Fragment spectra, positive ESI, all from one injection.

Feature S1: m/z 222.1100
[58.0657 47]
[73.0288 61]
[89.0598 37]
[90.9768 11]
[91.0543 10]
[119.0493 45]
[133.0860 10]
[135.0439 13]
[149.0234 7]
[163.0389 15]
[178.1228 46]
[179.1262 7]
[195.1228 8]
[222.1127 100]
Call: Likely formula C12H15NO3 ([M+H]+, ion C12H16NO3+). Confidence 0.88. It comes off at 8.6 min.
Assigned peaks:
- m/z 222.1127 C12H16NO3+ (precursor)
- m/z 178.1228 C11H16NO+
- m/z 163.0389 C9H7O3+
- m/z 149.0234 C8H5O3+
- m/z 135.0439 C8H7O2+
- m/z 119.0493 C8H7O+
- m/z 91.0543 C7H7+
- m/z 73.0288 C3H5O2+
- m/z 58.0657 C3H8N+

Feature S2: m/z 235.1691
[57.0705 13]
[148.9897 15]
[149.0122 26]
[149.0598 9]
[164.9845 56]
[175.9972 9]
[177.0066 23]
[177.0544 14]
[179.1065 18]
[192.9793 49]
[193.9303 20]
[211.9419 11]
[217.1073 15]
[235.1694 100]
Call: Ion formula probably C15H23O2+. Much of the strong signal is not assigned to this ion. It comes off at 8.6 min.

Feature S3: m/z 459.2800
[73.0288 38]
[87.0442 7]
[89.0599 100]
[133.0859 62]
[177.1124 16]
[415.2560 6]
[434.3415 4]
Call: Likely decaethylene glycol, OCCOCCOCCOCCOCCOCCOCCOCCOCCOCCO or a close isomer (C20H42O11, [M+H]+). Class: Organooxygen compounds. Confidence 0.88. It comes off at 8.6 min.
Assigned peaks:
- m/z 415.2560 C18H39O10+
- m/z 177.1124 C8H17O4+
- m/z 133.0859 C6H13O3+
- m/z 89.0599 C4H9O2+
- m/z 87.0442 C4H7O2+
- m/z 73.0288 C3H5O2+
Candidates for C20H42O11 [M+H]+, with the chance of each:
- decaethylene glycol, OCCOCCOCCOCCOCCOCCOCCOCCOCCOCCO (0.45)
- none of these (0.55)

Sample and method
Organism or sample type: Homo sapiens
MS platform: Q Exactive
Extract: ethanol-water (9:1)
Material: feces
Time: day 5
Method: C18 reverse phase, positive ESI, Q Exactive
Tags: SEED, untargeted metabolomics, fecal
Repository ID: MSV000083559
